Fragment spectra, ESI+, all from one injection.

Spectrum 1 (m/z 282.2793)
**tall [over 30%]** 282.2794 [C18H36NO+ precursor] 83.0858 [C6H11+] 97.1013 [C7H13+] 247.2427 [C18H31+ (loss of H2O + NH3)] 95.0855 [C7H11+] 265.2528 [C18H33O+ (loss of NH3)]
**medium [10 to 30%]** 81.0701 [C6H9+] 135.1169 [C10H15+] 109.1012 [C8H13+] 121.1013 [C9H13+] 114.0915 [C6H12NO+] 149.1325 [C11H17+] 107.0858 [C8H11+] 264.1253 111.1169 [C8H15+] 93.0701 [C7H9+] 100.0757 [C5H10NO+] 111.0804 [C7H11O+] 97.0648 [C6H9O+] 128.1070 [C7H14NO+] 125.0963 [C8H13O+] 123.1169 [C9H15+]
What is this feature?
Tentatively the lipid FA 18:1 amide (C18H35NO, [M+H]+). (p = 0.63). tR 3 s.

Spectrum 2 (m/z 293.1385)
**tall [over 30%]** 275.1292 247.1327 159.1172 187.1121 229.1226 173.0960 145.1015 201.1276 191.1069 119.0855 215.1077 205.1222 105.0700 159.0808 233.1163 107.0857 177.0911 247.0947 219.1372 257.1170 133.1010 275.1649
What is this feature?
Mass differences fit H2O to 275.1292, CH2O2 to 247.1327, C2H4O2 to 233.1163, CH2O2 + H2O to 229.1226. By mass alone: 159.1172 C12H15+, 145.1015 C11H13+, 133.1010 C10H13+, 119.0855 C9H11+, 107.0857 C8H11+, 105.0700 C8H9+. tR 5 s.

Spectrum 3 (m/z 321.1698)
**tall [over 30%]** 303.1596 [C18H23O4+ (loss of H2O)] 321.1710 [C18H25O5+ precursor] 275.1284 [C16H19O4+ (loss of C2H6O)] 303.1233 257.1534 [C17H21O2+ (loss of CH2O2 + H2O)] 275.1644 [C17H23O3+ (loss of CH2O2)] 229.1224 [C15H17O2+ (loss of C3H8O3)] 285.1492 [C18H21O3+ (loss of 2 H2O)] 187.1116 [C13H15O+] 257.1177 [C16H17O3+ (loss of C2H8O2)] 215.1071 [C14H15O2+] 145.1011 [C11H13+] 201.1270 [C14H17O+] 159.1172 [C12H15+] 243.1382 [C16H19O2+ (loss of C2H6O3)] 173.0963 [C12H13O+] 157.1018 [C12H13+] 261.1490 [C16H21O3+ (loss of C2H4O2)] 119.0852 [C9H11+] 261.1133 [C15H17O4+ (loss of C3H8O)] 201.0911 [C13H13O2+] 171.1174 [C13H15+]
Which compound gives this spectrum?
C18H25O5+; most likely C18H24O5 as [M+H]+. No structure assigned. (p = 0.88). tR 5 s.

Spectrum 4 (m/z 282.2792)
**tall [over 30%]** 282.2793 [C18H36NO+ precursor] 97.1013 [C7H13+] 83.0857 [C6H11+] 247.2426 [C18H31+ (loss of H2O + NH3)] 265.2527 [C18H33O+ (loss of NH3)] 81.0702 [C6H9+] 95.0857 [C7H11+]
**medium [10 to 30%]** 109.1012 [C8H13+] 135.1169 [C10H15+] 121.1013 [C9H13+] 114.0915 [C6H12NO+] 111.1169 [C8H15+] 107.0858 [C8H11+] 264.1256 149.1321 [C11H17+] 111.0806 [C7H11O+] 100.0758 [C5H10NO+] 93.0700 [C7H9+] 128.1073 [C7H14NO+] 123.1169 [C9H15+] 85.1013 [C6H13+] 97.0648 [C6H9O+]
Best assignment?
Tentatively the lipid FA 18:1 amide (C18H35NO, [M+H]+). (p = 0.63). tR 21 s.

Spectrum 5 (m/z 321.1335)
**tall [over 30%]** 321.1350 [C17H21O6+ precursor] 303.1597 275.1281 [C16H19O4+ (loss of CH2O2)] 303.1236 [C17H19O5+ (loss of H2O)] 257.1536 275.1641 159.1170 [C12H15+] 229.1227 [C15H17O2+ (loss of C2H4O4)] 285.1489 171.1172 [C13H15+] 119.0857 [C9H11+] 145.1010 [C11H13+] 187.1125 [C13H15O+] 173.0961 [C12H13O+] 157.1011 [C12H13+] 257.1189 201.1277 [C14H17O+] 173.1325 [C13H17+] 201.0915 [C13H13O2+] 215.1072 [C14H15O2+] 243.1379 [C16H19O2+ (loss of CH2O4)] 247.1323 [C15H19O3+ (loss of C2H2O3)]
Identity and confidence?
C17H21O6+; most likely C17H20O6 as [M+H]+. No structure assigned. (p = 0.86). tR 25 s.

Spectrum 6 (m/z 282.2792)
**tall [over 30%]** 282.2791 [C18H36NO+ precursor] 97.1013 [C7H13+] 83.0857 [C6H11+] 95.0856 [C7H11+] 81.0701 [C6H9+]
**medium [10 to 30%]** 247.2415 [C18H31+ (loss of H2O + NH3)] 265.2530 [C18H33O+ (loss of NH3)] 135.1169 [C10H15+] 121.1013 [C9H13+] 149.1327 [C11H17+] 109.1012 [C8H13+] 111.1170 [C8H15+] 114.0916 [C6H12NO+] 93.0699 [C7H9+] 97.0648 [C6H9O+] 264.1261 111.0805 [C7H11O+] 107.0857 [C8H11+] 123.1169 [C9H15+] 100.0757 [C5H10NO+] 236.1310
**short [up to 10%]** 139.1119 [C9H15O+]
Best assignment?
Tentatively the lipid FA 18:1 amide (C18H35NO, [M+H]+). (p = 0.63). tR 27 s.

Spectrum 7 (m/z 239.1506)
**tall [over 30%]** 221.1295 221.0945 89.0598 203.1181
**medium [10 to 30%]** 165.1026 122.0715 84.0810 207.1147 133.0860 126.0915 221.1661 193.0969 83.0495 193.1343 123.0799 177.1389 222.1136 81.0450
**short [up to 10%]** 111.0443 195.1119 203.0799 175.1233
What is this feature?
By mass alone: 165.1026 C9H13N2O+, 133.0860 C6H13O3+, 126.0915 C7H12NO+, 122.0715 C6H8N3+, 89.0598 C4H9O2+, 84.0810 C5H10N+, 81.0450 C4H5N2+. Possible markers: 133.0860 (polyethylene glycol unit), 89.0598 (polyethylene glycol unit), 84.0810 (lysine or pipecolate immonium). tR 39 s.

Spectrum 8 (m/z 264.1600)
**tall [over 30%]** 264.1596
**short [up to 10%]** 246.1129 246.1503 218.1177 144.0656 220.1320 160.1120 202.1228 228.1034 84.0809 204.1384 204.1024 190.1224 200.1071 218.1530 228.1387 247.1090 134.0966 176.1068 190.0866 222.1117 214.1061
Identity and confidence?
Composition C15H22NO3+; not identified further. tR 40 s.

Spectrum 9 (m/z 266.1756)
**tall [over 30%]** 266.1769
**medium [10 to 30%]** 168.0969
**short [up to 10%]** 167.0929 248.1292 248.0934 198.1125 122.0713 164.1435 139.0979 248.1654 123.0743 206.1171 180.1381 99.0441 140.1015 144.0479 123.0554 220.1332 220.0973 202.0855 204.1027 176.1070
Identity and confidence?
Mass differences fit H2O to 248.1654, C2H6O to 220.1332, C5H8 to 198.1125. By mass alone: 164.1435 C11H18N+, 99.0441 C5H7O2+. tR 40 s.

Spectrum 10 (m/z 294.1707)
**tall [over 30%]** 294.1706 [C16H24NO4+ precursor]
**short [up to 10%]** 276.1243 276.1602 [C16H22NO3+ (loss of H2O)] 234.1488 [C14H20NO2+ (loss of C2H4O2)] 262.1274 248.1272 258.1135 234.1129 [C13H16NO3+ (loss of C3H8O)] 248.1647 [C15H22NO2+ (loss of CH2O2)] 230.1545 [C15H20NO+ (loss of CH2O2 + H2O)] 277.1192 96.0808 [C6H10N+] 258.1506 230.1183 [C14H16NO2+ (loss of C2H8O2)] 244.1166 99.0440 [C5H7O2+] 276.0880 216.1386 [C14H18NO+ (loss of C2H6O3)] 85.0285 [C4H5O2+] 232.1321 194.1171 [C11H16NO2+] 208.1328 [C12H18NO2+ (loss of C4H6O2)]
Which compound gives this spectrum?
Composition C16H24NO4+; not identified further. (p = 0.96). tR 40 s.

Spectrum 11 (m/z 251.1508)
**tall [over 30%]** 251.1507 [C12H19N4O2+ precursor] 223.1556 [C11H19N4O+ (loss of CO)]
**medium [10 to 30%]** 122.0713 [C6H8N3+] 124.0870 [C6H10N3+] 81.0449 [C4H5N2+] 123.0791 [C6H9N3+•]
**short [up to 10%]** 233.1301 215.1182 102.0914 [C5H12NO+] 139.0979 [C6H11N4+] 206.1299 [C11H16N3O+ (loss of CH3NO)] 146.0601 [C9H8NO+] 233.0939 153.0771 [C6H9N4O+ (loss of C6H10O)] 167.0930 165.1025 178.1342 85.0649 110.0713 112.0757 188.1193 219.1283
Best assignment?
C12H19N4O2+; most likely C12H18N4O2 as [M+H]+. No structure assigned. Class: Diazines. (p = 0.76). tR 41 s.
Possible structures for C12H18N4O2 [M+H]+ (probability): CC(=CCCO)N(C=O)Cc1cnc(C)nc1N 15%; CCC(=O)C(C)N(C=O)Cc1cnc(C)nc1N (in silico) 6%; not listed 79%

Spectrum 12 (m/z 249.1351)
**tall [over 30%]** 249.1333 [C12H17N4O2+ precursor]
**medium [10 to 30%]** 231.1491 221.1401 122.0714 [C6H8N3+] 123.0791 [C6H9N3+•] 219.1243 [C11H15N4O+ (loss of CH2O)]
**short [up to 10%]** 81.0449 [C4H5N2+] 231.1126 204.1142 [C11H14N3O+ (loss of CH3NO)] 124.0869 [C6H10N3+] 214.1227 187.1231 100.0757 [C5H10NO+] 187.0885 188.1440 178.0982 [C9H12N3O+ (loss of C3H5NO)] 164.1060 174.1031 [C10H12N3+ (loss of C2H5NO2)] 203.1549 176.1067 [C11H14NO+ (loss of CH3N3O)] 205.1332 203.1153
Identity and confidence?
Ion formula probably C12H17N4O2+. (p = 0.78). tR 41 s.

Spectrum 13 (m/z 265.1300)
**tall [over 30%]** 167.0929 [C7H11N4O+ (loss of C5H6O2)]
**medium [10 to 30%]** 122.0714 [C6H8N3+] 139.0979 [C6H11N4+] 247.1445
**short [up to 10%]** 99.0442 [C5H7O2+] 247.1129 123.0792 81.0449 [C4H5N2+] 202.0980 [C11H12N3O+ (loss of CH5NO2)] 229.1340
What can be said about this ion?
C12H17N4O3+; most likely C12H16N4O3 as [M+H]+. No structure assigned. (p = 0.75). tR 42 s.

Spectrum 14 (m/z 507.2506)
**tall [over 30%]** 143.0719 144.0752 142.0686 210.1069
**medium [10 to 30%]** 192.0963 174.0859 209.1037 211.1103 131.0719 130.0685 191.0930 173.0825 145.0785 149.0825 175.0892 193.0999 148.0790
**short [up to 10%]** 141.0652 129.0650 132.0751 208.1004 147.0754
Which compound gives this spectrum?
By mass alone: 173.0825 C9H9N4+, 149.0825 C7H9N4+. tR 43 s.

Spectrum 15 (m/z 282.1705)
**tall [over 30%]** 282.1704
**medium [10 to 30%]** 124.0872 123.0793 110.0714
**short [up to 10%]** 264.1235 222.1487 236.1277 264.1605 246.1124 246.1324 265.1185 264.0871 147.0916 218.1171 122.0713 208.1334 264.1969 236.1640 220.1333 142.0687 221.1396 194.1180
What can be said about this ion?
Composition C15H24NO4+; not identified further. A better scan would help confirm this. tR 44 s.

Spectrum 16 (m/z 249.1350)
**tall [over 30%]** 249.1357 [C12H17N4O2+ precursor]
**medium [10 to 30%]** 219.1243 [C11H15N4O+ (loss of CH2O)] 221.1400
**short [up to 10%]** 122.0715 [C6H8N3+] 123.0791 [C6H9N3+•] 231.1507 204.1143 81.0449 [C4H5N2+] 166.8667 124.0871 [C6H10N3+] 174.1028 [C10H12N3+ (loss of C2H5NO2)] 231.1244 [C12H15N4O+ (loss of H2O)] 178.0982 [C9H12N3O+ (loss of C3H5NO)] 231.1169 100.0757 [C5H10NO+] 137.0828 [C6H9N4+] 190.1223 176.0821 [C9H10N3O+ (loss of C3H7NO)] 203.1301 [C11H15N4+ (loss of CH2O2)] 243.9142 187.0883 232.0968
Best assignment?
Ion formula probably C12H17N4O2+. (p = 0.78). tR 48 s.

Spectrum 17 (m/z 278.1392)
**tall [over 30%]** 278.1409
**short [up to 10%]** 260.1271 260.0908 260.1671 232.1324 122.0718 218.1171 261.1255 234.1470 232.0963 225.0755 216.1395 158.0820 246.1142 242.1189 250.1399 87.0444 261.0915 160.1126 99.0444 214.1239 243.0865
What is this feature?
Mass differences fit CH4O to 246.1142, 2 H2O to 242.1189, C2H6O to 232.0963, C2H4O2 to 218.1171. By mass alone: 160.1126 C11H14N+, 122.0718 C6H8N3+, 99.0444 C5H7O2+, 87.0444 C4H7O2+. tR 48 s.

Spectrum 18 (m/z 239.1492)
**tall [over 30%]** 89.0599 [C4H9O2+] 133.0860 [C6H13O3+]
**short [up to 10%]** 122.0713 221.1330 177.1137 221.0934 151.0968 83.0493 195.1249 123.0801 175.1114 107.0704 87.0441 193.1210 141.0642 163.0753 81.0448
What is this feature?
[M+H]+ of C10H22O6, probably pentaethylene glycol, OCCOCCOCCOCCOCCO. (p = 0.81). tR 49 s.
Possible structures for C10H22O6 [M+H]+ (probability): pentaethylene glycol, OCCOCCOCCOCCOCCO 81%; not listed 19%

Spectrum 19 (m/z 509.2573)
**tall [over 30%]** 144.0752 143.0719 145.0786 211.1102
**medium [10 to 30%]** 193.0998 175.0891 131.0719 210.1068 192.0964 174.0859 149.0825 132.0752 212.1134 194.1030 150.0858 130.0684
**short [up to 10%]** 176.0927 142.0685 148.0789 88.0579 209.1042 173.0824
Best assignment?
By mass alone: 173.0824 C9H9N4+, 149.0825 C7H9N4+. tR 50 s.

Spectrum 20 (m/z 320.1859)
**tall [over 30%]** 320.1864 [C18H26NO4+ precursor]
**short [up to 10%]** 302.1423 206.0498 230.1541 [C15H20NO+ (loss of C3H6O3)] 302.1769 285.0976 95.0494 [C6H7O+] 267.0865 274.1184 109.0652 [C7H9O+] 303.1616 151.0757 [C9H11O2+] 81.0702 [C6H9+] 111.0440 [C6H7O2+] 83.0493 [C5H7O+] 221.0811 [C12H13O4+ (loss of C6H13N)] 207.1025 [C12H15O3+] 111.0807 [C7H11O+] 249.0763 112.0757 [C6H10NO+] 164.1441 [C11H18N+] 125.0598 [C7H9O2+]
Identity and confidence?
Ion formula probably C18H26NO4+. (p = 0.82). tR 51 s.

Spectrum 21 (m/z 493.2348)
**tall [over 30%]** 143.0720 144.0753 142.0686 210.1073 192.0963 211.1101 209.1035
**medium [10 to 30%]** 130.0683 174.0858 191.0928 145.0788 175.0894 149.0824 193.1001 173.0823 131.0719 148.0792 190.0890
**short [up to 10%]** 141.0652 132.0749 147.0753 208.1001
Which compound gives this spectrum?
By mass alone: 173.0823 C9H9N4+, 149.0824 C7H9N4+. tR 53 s.

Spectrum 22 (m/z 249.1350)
**tall [over 30%]** 249.1357 [C12H17N4O2+ precursor]
**medium [10 to 30%]** 219.1243 [C11H15N4O+ (loss of CH2O)] 122.0718 [C6H8N3+]
**short [up to 10%]** 221.1402 123.0793 [C6H9N3+•] 231.1518 204.1147 81.0450 [C4H5N2+] 187.0887 221.0337 174.1026 [C10H12N3+ (loss of C2H5NO2)] 239.0434 124.0873 [C6H10N3+] 111.0440 [C6H7O2+] 95.0494 [C6H7O+] 217.1070 231.1173 178.0984 [C9H12N3O+ (loss of C3H5NO)] 127.0394 189.1277 83.0493 111.0817
Identity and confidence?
Ion formula probably C12H17N4O2+. (p = 0.78). tR 56 s.

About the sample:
Source given for the study: environmental samples
Acquired on: Q Exactive
Preparation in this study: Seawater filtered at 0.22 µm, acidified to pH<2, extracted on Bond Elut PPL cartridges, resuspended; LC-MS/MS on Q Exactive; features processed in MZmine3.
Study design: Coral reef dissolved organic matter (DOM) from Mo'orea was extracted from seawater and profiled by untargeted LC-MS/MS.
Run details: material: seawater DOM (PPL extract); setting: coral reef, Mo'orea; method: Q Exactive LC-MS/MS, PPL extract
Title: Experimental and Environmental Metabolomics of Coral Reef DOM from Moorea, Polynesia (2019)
